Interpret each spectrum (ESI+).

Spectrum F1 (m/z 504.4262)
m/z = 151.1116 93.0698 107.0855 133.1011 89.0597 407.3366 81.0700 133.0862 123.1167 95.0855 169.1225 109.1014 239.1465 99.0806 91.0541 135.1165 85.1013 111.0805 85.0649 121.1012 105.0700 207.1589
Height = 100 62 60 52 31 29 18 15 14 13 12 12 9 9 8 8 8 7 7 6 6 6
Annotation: Best ion formula, uncertain: C28H58NO6+. This ion alone may not settle the call. RT = 11.4 min.
Peak assignments: 81.0700: C6H9+ | 85.0649: C5H9O+ | 85.1013: C6H13+ | 91.0541: C7H7+ | 93.0698: C7H9+ | 95.0855: C7H11+ | 99.0806: C6H11O+ | 105.0700: C8H9+ | 107.0855: C8H11+ | 109.1014: C8H13+ | 111.0805: C7H11O+ | 121.1012: C9H13+ | 123.1167: C9H15+ | 133.1011: C10H13+ | 135.1165: C10H15+ | 151.1116: C10H15O+ | 169.1225: C10H17O2+ | 207.1589: C10H23O4+ | 407.3366: C22H47O6+

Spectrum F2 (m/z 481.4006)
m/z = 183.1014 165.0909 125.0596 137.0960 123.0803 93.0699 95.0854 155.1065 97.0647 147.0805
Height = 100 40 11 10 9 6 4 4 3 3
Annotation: Best ion formula, uncertain: C28H53N2O4+. This ion alone may not settle the call. RT = 11.5 min.
Peak assignments: 93.0699: C7H9+ | 95.0854: C7H11+ | 123.0803: C8H11O+ | 125.0596: C7H9O2+ | 137.0960: C9H13O+ | 165.0909: C10H13O2+ | 183.1014: C10H15O3+

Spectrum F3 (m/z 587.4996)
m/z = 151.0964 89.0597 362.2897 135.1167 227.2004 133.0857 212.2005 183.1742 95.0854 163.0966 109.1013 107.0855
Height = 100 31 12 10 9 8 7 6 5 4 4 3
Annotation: Formula candidates: C33H67N2O6+ (score 0.81, explains 100%). The first would be C33H63NO6 as [M+NH4]+. Under C33H67N2O6+: fragment formulas: 362.2897 C19H40NO5+, 227.2004 C14H27O2+, 212.2005 C13H26NO+, 183.1742 C12H23O+, 163.0966 C7H15O4+, 151.0964 C6H15O4+, 135.1167 C10H15+, 95.0854 C7H11+. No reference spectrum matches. RT = 11.6 min

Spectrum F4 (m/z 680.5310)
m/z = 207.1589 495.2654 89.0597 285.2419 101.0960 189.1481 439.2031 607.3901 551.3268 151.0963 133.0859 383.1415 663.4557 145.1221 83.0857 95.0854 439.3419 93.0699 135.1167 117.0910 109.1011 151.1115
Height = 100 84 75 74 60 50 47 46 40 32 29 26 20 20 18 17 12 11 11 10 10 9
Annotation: Fragments with one fitting formula: 151.1115 C10H15O+, 151.0963 C6H15O4+, 145.1221 C8H17O2+, 135.1167 C10H15+, 133.0859 C6H13O3+, 117.0910 C6H13O2+, 109.1011 C8H13+, 101.0960 C6H13O+, 95.0854 C7H11+, 93.0699 C7H9+, 89.0597 C4H9O2+, 83.0857 C6H11+. Formula: undetermined. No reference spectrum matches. RT = 11.6 min

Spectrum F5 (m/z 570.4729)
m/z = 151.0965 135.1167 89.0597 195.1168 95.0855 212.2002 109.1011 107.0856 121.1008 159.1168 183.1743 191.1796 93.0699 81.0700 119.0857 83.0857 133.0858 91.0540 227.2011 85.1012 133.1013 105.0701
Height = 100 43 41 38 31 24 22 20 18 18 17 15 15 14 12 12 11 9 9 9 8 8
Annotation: Best ion formula, uncertain: C33H64NO6+. RT = 11.6 min.
Peak assignments: 81.0700: C6H9+ | 83.0857: C6H11+ | 85.1012: C6H13+ | 91.0540: C7H7+ | 93.0699: C7H9+ | 95.0855: C7H11+ | 105.0701: C8H9+ | 107.0856: C8H11+ | 109.1011: C8H13+ | 119.0857: C9H11+ | 121.1008: C9H13+ | 133.1013: C10H13+ | 135.1167: C10H15+ | 151.0965: C6H15O4+ | 159.1168: C12H15+ | 183.1743: C12H23O+ | 191.1796: C14H23+ | 195.1168: C15H15+ | 212.2002: C13H26NO+ | 227.2011: C14H27O2+

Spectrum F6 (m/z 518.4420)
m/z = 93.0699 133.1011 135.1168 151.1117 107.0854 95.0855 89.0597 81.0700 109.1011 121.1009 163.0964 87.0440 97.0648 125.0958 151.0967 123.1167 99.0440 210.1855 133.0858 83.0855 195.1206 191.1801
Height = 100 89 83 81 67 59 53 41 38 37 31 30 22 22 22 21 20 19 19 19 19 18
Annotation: Best ion formula, uncertain: C29H60NO6+. This ion alone may not settle the call. RT = 11.7 min.
Peak assignments: 81.0700: C6H9+ | 83.0855: C6H11+ | 87.0440: C4H7O2+ | 93.0699: C7H9+ | 95.0855: C7H11+ | 97.0648: C6H9O+ | 99.0440: C5H7O2+ | 107.0854: C8H11+ | 109.1011: C8H13+ | 121.1009: C9H13+ | 123.1167: C9H15+ | 125.0958: C8H13O+ | 133.1011: C10H13+ | 135.1168: C10H15+ | 151.0967: C6H15O4+ | 151.1117: C10H15O+ | 163.0964: C7H15O4+ | 191.1801: C14H23+ | 210.1855: C13H24NO+

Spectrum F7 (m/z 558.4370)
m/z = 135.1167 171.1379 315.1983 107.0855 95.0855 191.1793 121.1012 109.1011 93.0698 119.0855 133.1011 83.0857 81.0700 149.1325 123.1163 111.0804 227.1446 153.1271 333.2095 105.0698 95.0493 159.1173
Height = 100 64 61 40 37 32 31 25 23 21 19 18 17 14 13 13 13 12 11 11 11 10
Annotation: Fragments with one fitting formula: 171.1379 C10H19O2+, 159.1173 C12H15+, 153.1271 C10H17O+, 149.1325 C11H17+, 135.1167 C10H15+, 133.1011 C10H13+, 123.1163 C9H15+, 121.1012 C9H13+, 119.0855 C9H11+, 111.0804 C7H11O+, 109.1011 C8H13+, 107.0855 C8H11+, 105.0698 C8H9+, 95.0855 C7H11+, 95.0493 C6H7O+, 93.0698 C7H9+, 83.0857 C6H11+, 81.0700 C6H9+. Formula: undetermined. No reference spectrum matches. RT = 11.7 min

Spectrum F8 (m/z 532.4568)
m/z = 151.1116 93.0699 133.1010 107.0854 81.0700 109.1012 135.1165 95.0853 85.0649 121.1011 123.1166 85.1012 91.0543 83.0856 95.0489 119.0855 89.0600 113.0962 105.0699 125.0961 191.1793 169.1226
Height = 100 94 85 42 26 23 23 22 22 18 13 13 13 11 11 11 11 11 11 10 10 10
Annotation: Likely formula C30H58O6 ([M+NH4]+, ion C30H62NO6+). RT = 11.7 min.
Peak assignments: 81.0700: C6H9+ | 83.0856: C6H11+ | 85.0649: C5H9O+ | 85.1012: C6H13+ | 91.0543: C7H7+ | 93.0699: C7H9+ | 95.0489: C6H7O+ | 95.0853: C7H11+ | 105.0699: C8H9+ | 107.0854: C8H11+ | 109.1012: C8H13+ | 113.0962: C7H13O+ | 119.0855: C9H11+ | 121.1011: C9H13+ | 123.1166: C9H15+ | 125.0961: C8H13O+ | 133.1010: C10H13+ | 135.1165: C10H15+ | 151.1116: C10H15O+ | 169.1226: C10H17O2+ | 191.1793: C14H23+

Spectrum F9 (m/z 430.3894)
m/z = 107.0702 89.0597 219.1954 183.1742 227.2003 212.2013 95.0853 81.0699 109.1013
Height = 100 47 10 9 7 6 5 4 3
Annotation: Best ion formula, uncertain: C25H52NO4+. RT = 11.7 min.
Peak assignments: 95.0853: C7H11+ | 107.0702: C4H11O3+ | 183.1742: C12H23O+ | 212.2013: C13H26NO+ | 219.1954: C12H27O3+ | 227.2003: C14H27O2+

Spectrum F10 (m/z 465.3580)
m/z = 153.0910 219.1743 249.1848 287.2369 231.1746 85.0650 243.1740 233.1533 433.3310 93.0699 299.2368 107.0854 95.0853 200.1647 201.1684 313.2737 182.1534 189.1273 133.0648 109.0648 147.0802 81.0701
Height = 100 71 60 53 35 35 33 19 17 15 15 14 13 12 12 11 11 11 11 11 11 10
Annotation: Best ion formula, uncertain: C28H49O5+. RT = 11.8 min.
Structure candidates for C28H48O5 [M+H]+, most likely first: 0.13 Castasterone, CC(C)C(C)C(O)C(O)C(C)C1CCC2C3CC(=O)C4CC(O)C(O)CC4(C)C3CCC12C | 0.87 none of these
Peak assignments: 81.0701: C6H9+ | 85.0650: C5H9O+ | 93.0699: C7H9+ | 95.0853: C7H11+ | 107.0854: C8H11+ | 109.0648: C7H9O+ | 133.0648: C9H9O+ | 147.0802: C10H11O+ | 153.0910: C9H13O2+ | 189.1273: C13H17O+ | 219.1743: C15H23O+ | 231.1746: C16H23O+ | 233.1533: C15H21O2+ | 243.1740: C17H23O+ | 249.1848: C16H25O2+ | 287.2369: C20H31O+ | 313.2737: C19H37O3+ | 433.3310: C27H45O4+

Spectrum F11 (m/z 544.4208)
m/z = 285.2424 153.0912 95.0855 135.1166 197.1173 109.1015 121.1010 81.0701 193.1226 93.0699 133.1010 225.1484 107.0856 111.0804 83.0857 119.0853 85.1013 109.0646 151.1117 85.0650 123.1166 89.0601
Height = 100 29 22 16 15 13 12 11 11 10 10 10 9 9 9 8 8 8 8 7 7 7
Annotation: Best ion formula, uncertain: C30H58NO7+. RT = 11.8 min.
Peak assignments: 81.0701: C6H9+ | 83.0857: C6H11+ | 85.0650: C5H9O+ | 85.1013: C6H13+ | 93.0699: C7H9+ | 95.0855: C7H11+ | 107.0856: C8H11+ | 109.0646: C7H9O+ | 109.1015: C8H13+ | 111.0804: C7H11O+ | 119.0853: C9H11+ | 121.1010: C9H13+ | 123.1166: C9H15+ | 133.1010: C10H13+ | 135.1166: C10H15+ | 151.1117: C10H15O+ | 153.0912: C9H13O2+ | 193.1226: C12H17O2+ | 197.1173: C11H17O3+ | 225.1484: C13H21O3+ | 285.2424: C17H33O3+

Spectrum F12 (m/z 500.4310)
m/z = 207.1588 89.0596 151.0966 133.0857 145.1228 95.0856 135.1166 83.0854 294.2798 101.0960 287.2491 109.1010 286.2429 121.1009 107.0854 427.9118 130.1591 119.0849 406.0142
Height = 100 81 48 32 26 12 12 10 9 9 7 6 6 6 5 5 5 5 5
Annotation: Best ion formula, uncertain: C29H58NO5+. RT = 11.9 min.
Peak assignments: 83.0854: C6H11+ | 95.0856: C7H11+ | 101.0960: C6H13O+ | 107.0854: C8H11+ | 109.1010: C8H13+ | 119.0849: C9H11+ | 121.1009: C9H13+ | 135.1166: C10H15+ | 145.1228: C8H17O2+ | 151.0966: C6H15O4+ | 207.1588: C10H23O4+ | 294.2798: C19H36NO+

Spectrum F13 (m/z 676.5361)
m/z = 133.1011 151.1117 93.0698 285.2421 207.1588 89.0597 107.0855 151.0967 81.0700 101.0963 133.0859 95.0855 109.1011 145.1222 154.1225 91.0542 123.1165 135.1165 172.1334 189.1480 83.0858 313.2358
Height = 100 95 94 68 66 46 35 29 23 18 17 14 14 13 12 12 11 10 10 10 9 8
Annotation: Formula candidates: C37H74NO9+ (score 0.86, explains 100%). Under C37H74NO9+: main product ions: 285.2421 C17H33O3+, 207.1588 C10H23O4+, 189.1480 C10H21O3+, 172.1334 C9H18NO2+, 154.1225 C9H16NO+, 151.1117 C10H15O+, 151.0967 C6H15O4+, 145.1222 C8H17O2+, 135.1165 C10H15+, 133.1011 C10H13+, 123.1165 C9H15+, 109.1011 C8H13+, 107.0855 C8H11+, 101.0963 C6H13O+, 95.0855 C7H11+, 93.0698 C7H9+, 91.0542 C7H7+, 83.0858 C6H11+, 81.0700 C6H9+. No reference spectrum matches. RT = 12.0 min

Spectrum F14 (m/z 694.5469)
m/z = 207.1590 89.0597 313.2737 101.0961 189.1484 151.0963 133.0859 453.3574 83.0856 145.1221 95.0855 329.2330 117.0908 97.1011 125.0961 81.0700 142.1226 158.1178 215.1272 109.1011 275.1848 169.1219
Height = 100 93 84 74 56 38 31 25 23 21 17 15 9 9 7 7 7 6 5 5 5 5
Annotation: Formula candidates: C37H76NO10+ (score 0.63, explains 95%). Under C37H76NO10+: peaks explained: 329.2330 C18H33O5+, 313.2737 C19H37O3+, 275.1848 C14H27O5+, 215.1272 C11H19O4+, 207.1590 C10H23O4+, 189.1484 C10H21O3+, 169.1219 C10H17O2+, 158.1178 C8H16NO2+, 151.0963 C6H15O4+, 145.1221 C8H17O2+, 125.0961 C8H13O+, 117.0908 C6H13O2+, 109.1011 C8H13+, 101.0961 C6H13O+, 97.1011 C7H13+, 95.0855 C7H11+, 83.0856 C6H11+, 81.0700 C6H9+. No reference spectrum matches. RT = 12.0 min

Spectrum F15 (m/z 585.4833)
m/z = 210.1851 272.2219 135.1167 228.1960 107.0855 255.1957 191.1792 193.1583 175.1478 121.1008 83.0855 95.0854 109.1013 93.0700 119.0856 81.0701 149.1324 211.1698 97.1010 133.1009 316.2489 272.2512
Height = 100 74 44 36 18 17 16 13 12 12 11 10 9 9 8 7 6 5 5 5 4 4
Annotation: Best ion formula, uncertain: C33H65N2O6+. RT = 12.0 min.
Peak assignments: 81.0701: C6H9+ | 83.0855: C6H11+ | 93.0700: C7H9+ | 95.0854: C7H11+ | 97.1010: C7H13+ | 107.0855: C8H11+ | 109.1013: C8H13+ | 119.0856: C9H11+ | 121.1008: C9H13+ | 133.1009: C10H13+ | 135.1167: C10H15+ | 149.1324: C11H17+ | 175.1478: C13H19+ | 191.1792: C14H23+ | 193.1583: C13H21O+ | 210.1851: C13H24NO+ | 211.1698: C13H23O2+ | 228.1960: C13H26NO2+ | 255.1957: C15H27O3+ | 272.2219: C15H30NO3+ | 316.2489: C17H34NO4+

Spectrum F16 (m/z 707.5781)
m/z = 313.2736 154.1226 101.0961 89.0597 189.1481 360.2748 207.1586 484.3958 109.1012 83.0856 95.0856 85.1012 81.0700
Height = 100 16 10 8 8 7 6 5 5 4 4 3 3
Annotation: Fragments with one fitting formula: 154.1226 C9H16NO+, 101.0961 C6H13O+, 89.0597 C4H9O2+. Formula candidates: C38H79N2O9+ (score 0.49, explains 90%). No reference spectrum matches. RT = 12.0 min

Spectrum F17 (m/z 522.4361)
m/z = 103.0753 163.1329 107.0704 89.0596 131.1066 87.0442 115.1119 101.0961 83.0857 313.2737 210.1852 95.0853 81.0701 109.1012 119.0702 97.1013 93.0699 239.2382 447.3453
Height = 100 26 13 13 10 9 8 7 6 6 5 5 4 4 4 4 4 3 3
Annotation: Likely formula C28H56O7 ([M+NH4]+, ion C28H60NO7+). A better scan would help confirm this. RT = 12.1 min.
Peak assignments: 81.0701: C6H9+ | 83.0857: C6H11+ | 87.0442: C4H7O2+ | 95.0853: C7H11+ | 101.0961: C6H13O+ | 103.0753: C5H11O2+ | 107.0704: C4H11O3+ | 115.1119: C7H15O+ | 131.1066: C7H15O2+ | 163.1329: C8H19O3+ | 210.1852: C13H24NO+

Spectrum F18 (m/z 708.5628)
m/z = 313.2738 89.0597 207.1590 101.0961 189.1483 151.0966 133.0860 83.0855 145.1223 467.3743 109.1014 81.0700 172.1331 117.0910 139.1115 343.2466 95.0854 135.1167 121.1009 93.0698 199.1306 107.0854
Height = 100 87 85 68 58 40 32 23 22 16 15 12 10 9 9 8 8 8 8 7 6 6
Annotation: Formula candidates: C38H78NO10+ (score 0.72, explains 96%). Under C38H78NO10+: main product ions: 343.2466 C19H35O5+, 313.2738 C19H37O3+, 207.1590 C10H23O4+, 189.1483 C10H21O3+, 172.1331 C9H18NO2+, 151.0966 C6H15O4+, 145.1223 C8H17O2+, 139.1115 C9H15O+, 135.1167 C10H15+, 121.1009 C9H13+, 117.0910 C6H13O2+, 109.1014 C8H13+, 107.0854 C8H11+, 101.0961 C6H13O+, 95.0854 C7H11+, 93.0698 C7H9+, 83.0855 C6H11+, 81.0700 C6H9+. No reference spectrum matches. RT = 12.2 min

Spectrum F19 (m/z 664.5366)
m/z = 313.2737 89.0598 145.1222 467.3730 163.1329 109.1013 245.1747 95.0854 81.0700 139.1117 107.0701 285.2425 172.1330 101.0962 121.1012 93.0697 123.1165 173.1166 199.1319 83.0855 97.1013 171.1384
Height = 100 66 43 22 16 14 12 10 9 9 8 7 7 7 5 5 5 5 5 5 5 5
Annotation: Best ion formula, uncertain: C36H74NO9+. RT = 12.2 min.
Peak assignments: 81.0700: C6H9+ | 83.0855: C6H11+ | 93.0697: C7H9+ | 95.0854: C7H11+ | 97.1013: C7H13+ | 101.0962: C6H13O+ | 107.0701: C4H11O3+ | 109.1013: C8H13+ | 121.1012: C9H13+ | 123.1165: C9H15+ | 139.1117: C9H15O+ | 145.1222: C8H17O2+ | 163.1329: C8H19O3+ | 171.1384: C10H19O2+ | 172.1330: C9H18NO2+ | 173.1166: C9H17O3+ | 199.1319: C11H19O3+ | 245.1747: C13H25O4+ | 285.2425: C17H33O3+ | 313.2737: C19H37O3+

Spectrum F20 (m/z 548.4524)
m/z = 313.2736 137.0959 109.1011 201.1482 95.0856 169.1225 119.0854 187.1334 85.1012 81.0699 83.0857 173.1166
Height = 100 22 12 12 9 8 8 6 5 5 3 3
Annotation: Best ion formula, uncertain: C30H62NO7+. RT = 12.3 min.
Peak assignments: 81.0699: C6H9+ | 85.1012: C6H13+ | 95.0856: C7H11+ | 109.1011: C8H13+ | 119.0854: C9H11+ | 137.0959: C9H13O+ | 169.1225: C10H17O2+ | 187.1334: C10H19O3+ | 201.1482: C11H21O3+ | 313.2736: C19H37O3+

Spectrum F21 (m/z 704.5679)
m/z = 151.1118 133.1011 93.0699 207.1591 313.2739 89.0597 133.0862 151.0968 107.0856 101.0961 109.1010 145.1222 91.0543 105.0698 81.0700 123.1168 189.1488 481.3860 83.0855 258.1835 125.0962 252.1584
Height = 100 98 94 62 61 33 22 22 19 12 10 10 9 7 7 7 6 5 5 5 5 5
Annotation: Formula candidates: C39H78NO9+ (score 0.87, explains 95%). Under C39H78NO9+: fragments: 313.2739 C19H37O3+, 252.1584 C14H22NO3+, 207.1591 C10H23O4+, 189.1488 C10H21O3+, 151.1118 C10H15O+, 151.0968 C6H15O4+, 145.1222 C8H17O2+, 133.1011 C10H13+, 125.0962 C8H13O+, 123.1168 C9H15+, 109.1010 C8H13+, 107.0856 C8H11+, 105.0698 C8H9+, 101.0961 C6H13O+, 93.0699 C7H9+, 91.0543 C7H7+, 83.0855 C6H11+, 81.0700 C6H9+. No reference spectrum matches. RT = 12.6 min

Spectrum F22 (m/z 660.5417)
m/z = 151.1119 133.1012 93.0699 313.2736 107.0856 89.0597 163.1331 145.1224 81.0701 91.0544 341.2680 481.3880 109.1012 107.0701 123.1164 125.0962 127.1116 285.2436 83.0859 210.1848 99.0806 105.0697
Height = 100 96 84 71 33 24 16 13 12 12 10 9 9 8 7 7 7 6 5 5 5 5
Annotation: Likely formula C37H70O8 ([M+NH4]+, ion C37H74NO8+). RT = 12.7 min.
Peak assignments: 81.0701: C6H9+ | 83.0859: C6H11+ | 91.0544: C7H7+ | 93.0699: C7H9+ | 99.0806: C6H11O+ | 105.0697: C8H9+ | 107.0701: C4H11O3+ | 107.0856: C8H11+ | 109.1012: C8H13+ | 123.1164: C9H15+ | 125.0962: C8H13O+ | 127.1116: C8H15O+ | 133.1012: C10H13+ | 145.1224: C8H17O2+ | 151.1119: C10H15O+ | 163.1331: C8H19O3+ | 210.1848: C13H24NO+ | 313.2736: C19H37O3+ | 341.2680: C20H37O4+

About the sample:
Source given for the study: environmental samples
MS platform: Q Exactive
Preparation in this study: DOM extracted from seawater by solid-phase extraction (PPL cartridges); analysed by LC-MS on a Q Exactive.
Method: Q Exactive LC-MS
Material: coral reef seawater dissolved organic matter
Setting: coral reef
Extract: solid-phase extraction (PPL)
Data set: DOM - Curacao Coral Reef
